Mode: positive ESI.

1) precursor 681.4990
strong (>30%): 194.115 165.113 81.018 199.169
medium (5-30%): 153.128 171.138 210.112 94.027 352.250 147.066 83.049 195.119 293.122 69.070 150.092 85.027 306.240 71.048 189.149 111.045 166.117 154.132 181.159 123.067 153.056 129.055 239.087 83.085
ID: Tentative composition C36H70N2NaO8+. This ion alone may not settle the call. Observed at 1056 s.

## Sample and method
Species: Pseudomonas aeruginosa
Acquired on: timsTOF Pro
Preparation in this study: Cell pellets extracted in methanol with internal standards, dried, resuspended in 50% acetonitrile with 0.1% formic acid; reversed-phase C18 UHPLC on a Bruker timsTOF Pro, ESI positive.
Strain: isolate Psae1837
Medium: LB medium
Method: reversed-phase C18 LC-MS, ESI positive, timsTOF Pro
Time: grown to OD600 about 2
Material: bacterial cell pellet
Extract: methanol
Title: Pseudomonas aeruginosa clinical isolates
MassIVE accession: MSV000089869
